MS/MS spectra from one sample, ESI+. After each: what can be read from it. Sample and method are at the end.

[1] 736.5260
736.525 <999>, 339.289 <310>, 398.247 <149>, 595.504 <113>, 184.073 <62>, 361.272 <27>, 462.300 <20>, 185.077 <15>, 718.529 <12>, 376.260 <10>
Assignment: Best ion formula, uncertain: C42H75NO7P+. Class: Glycerophospholipids. tR 398 s.
Annotated peaks: 184.073 C5H15NO4P+ | 339.289 C21H39O3+ | 361.272 C23H37O3+ | 462.300 C23H45NO6P+ | 736.525 C42H75NO7P+ (precursor)

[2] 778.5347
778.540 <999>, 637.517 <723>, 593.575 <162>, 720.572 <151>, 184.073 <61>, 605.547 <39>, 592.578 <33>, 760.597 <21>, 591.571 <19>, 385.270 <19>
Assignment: Composition C44H77NO8P+; not identified further. tR 401 s.

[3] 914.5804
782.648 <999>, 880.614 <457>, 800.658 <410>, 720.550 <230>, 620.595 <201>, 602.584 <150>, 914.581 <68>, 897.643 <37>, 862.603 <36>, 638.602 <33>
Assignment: Best ion formula, uncertain: C50H86NNaO10P+. Another ion of the same compound would help confirm this. Some main peaks are unassigned, so the spectrum may be mixed. tR 394 s.

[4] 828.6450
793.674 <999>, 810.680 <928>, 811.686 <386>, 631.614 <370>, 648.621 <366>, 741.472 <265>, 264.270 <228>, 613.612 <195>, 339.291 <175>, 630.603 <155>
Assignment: No annotation. tR 399 s.

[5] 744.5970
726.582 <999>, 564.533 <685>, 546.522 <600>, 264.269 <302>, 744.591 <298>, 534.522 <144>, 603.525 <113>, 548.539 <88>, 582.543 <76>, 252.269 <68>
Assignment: A weak lead: HexCer 36:1;O3, C42H81NO9, [M+H]+. tR 398 s.
Annotated peaks: 252.269 C17H34N+ | 264.269 C18H34N+ | 534.522 C35H68NO2+ | 546.522 C36H68NO2+ | 548.539 C36H70NO2+ | 564.533 C36H70NO3+ | 582.543 C36H72NO4+ | 726.582 C42H80NO8+ (loss of H2O) | 744.591 C42H82NO9+ (precursor)

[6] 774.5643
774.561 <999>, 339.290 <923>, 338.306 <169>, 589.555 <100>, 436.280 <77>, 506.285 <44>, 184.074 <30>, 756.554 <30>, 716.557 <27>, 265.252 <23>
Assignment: A weak lead: PS O-36:2, C42H80NO9P, [M+H]+. tR 398 s.
Annotated peaks: 338.306 C21H40NO2+ | 339.290 C21H39O3+ | 436.280 C21H43NO6P+ | 506.285 C24H45NO8P+ | 589.555 C39H73O3+ | 774.561 C42H81NO9P+ (precursor)

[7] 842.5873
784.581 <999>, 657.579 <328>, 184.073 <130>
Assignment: Probably PS 40:3, C46H84NO10P, as [M+H]+. A better scan would help confirm this. tR 396 s.
Annotated peaks: 184.073 C5H15NO4P+ | 784.581 C44H83NO8P+ (loss of C2H2O2)

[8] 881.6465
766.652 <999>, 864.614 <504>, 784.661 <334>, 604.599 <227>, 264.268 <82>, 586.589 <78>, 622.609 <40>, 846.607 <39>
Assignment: Best ion formula, uncertain: C46H93N2O11S+. Another ion of the same compound would help confirm this. tR 404 s.

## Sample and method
Organism: Mus musculus
Study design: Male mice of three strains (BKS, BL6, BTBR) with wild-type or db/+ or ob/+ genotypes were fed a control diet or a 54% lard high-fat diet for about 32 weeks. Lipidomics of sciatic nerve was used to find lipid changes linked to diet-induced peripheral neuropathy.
This injection: genotype: wild type; method: QTOF positive mode; time: 36 weeks of age; treatment: control diet; strain: BTBR; material: sciatic nerve
Project: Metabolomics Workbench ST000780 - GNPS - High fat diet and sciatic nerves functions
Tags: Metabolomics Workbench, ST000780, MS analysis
